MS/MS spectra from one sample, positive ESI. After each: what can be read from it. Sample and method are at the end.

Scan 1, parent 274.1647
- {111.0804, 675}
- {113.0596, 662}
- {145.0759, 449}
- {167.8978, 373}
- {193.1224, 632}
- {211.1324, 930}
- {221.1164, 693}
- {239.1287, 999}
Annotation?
Likely formula C13H20O5 ([M+NH4]+, ion C13H24NO5+). The spectrum may be mixed. RT 1674 s. CE 30.
Peaks: m/z 221.1164 C13H17O3+ (2 H2O + NH3 lost); m/z 211.1324 C12H19O3+ (CH5NO2 lost); m/z 193.1224 C12H17O2+ (CH7NO3 lost); m/z 113.0596 C6H9O2+; m/z 111.0804 C7H11O+

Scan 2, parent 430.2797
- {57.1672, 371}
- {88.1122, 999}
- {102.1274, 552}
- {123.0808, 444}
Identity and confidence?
Best ion formula, uncertain: C22H40NO7+. This ion alone may not settle the call. The spectrum may be mixed. RT 1675 s. CE 30.
Peaks: m/z 123.0808 C8H11O+; m/z 102.1274 C6H16N+; m/z 88.1122 C5H14N+

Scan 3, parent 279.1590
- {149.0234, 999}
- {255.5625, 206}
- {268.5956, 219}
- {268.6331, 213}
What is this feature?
Likely formula C16H22O4 ([M+H]+, ion C16H23O4+). Likely class: Benzene and substituted derivatives. This scan alone may not settle the call. The spectrum may be mixed. RT 1681 s. CE 30.
Ranked candidates for C16H22O4 [M+H]+: 0.23 Dibutyl phthalate, CCCCOC(=O)c1ccccc1C(=O)OCCCC; 0.05 Diisobutyl phthalate, CC(C)COC(=O)c1ccccc1C(=O)OCC(C)C; 0.03 Octyl hydrogen phthalate, CCCCCCCCOC(=O)c1ccccc1C(=O)O; 0.69 none of these
Peaks: m/z 149.0234 C8H5O3+

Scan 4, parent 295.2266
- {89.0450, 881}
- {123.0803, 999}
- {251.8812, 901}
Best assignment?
Best ion formula, uncertain: C18H31O3+. This ion alone may not settle the call. The spectrum may be mixed. RT 1682 s. CE 30.

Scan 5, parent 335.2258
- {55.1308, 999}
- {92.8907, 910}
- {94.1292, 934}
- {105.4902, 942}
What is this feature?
The ion is C16H32NO6+. What was isolated is the M+1 isotope of that ion. The spectrum may be mixed. RT 1682 s. CE 30.

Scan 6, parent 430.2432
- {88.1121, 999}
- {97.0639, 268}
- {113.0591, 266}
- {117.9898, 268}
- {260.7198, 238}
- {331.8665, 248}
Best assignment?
By mass alone: 113.0591 C6H9O2+, 88.1121 C5H14N+. The spectrum may be mixed. RT 1684 s. CE 30.

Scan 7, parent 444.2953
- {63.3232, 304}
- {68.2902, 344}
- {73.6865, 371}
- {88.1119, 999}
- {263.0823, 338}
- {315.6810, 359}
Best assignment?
Best ion formula, uncertain: C23H42NO7+. This scan alone may not settle the call. Some main peaks are unassigned, so the spectrum may be mixed. The spectrum may be mixed. RT 1685 s. CE 30.

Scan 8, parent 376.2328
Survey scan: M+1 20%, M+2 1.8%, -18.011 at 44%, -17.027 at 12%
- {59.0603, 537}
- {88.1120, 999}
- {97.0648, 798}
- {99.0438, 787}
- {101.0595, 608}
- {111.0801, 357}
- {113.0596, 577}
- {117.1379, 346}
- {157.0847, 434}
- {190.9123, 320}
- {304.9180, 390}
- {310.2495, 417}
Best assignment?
Best ion formula, uncertain: C18H34NO7+. This scan alone may not settle the call. RT 1686 s. CE 30.
Peaks: m/z 157.0847 C8H13O3+; m/z 113.0596 C6H9O2+; m/z 111.0801 C7H11O+; m/z 101.0595 C5H9O2+; m/z 99.0438 C5H7O2+; m/z 97.0648 C6H9O+; m/z 88.1120 C5H14N+

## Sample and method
MS platform: Thermo Orbitrap ID-X Tribrid
Run type: pooled QC
Method: positive mode lipidomics, C18
Sample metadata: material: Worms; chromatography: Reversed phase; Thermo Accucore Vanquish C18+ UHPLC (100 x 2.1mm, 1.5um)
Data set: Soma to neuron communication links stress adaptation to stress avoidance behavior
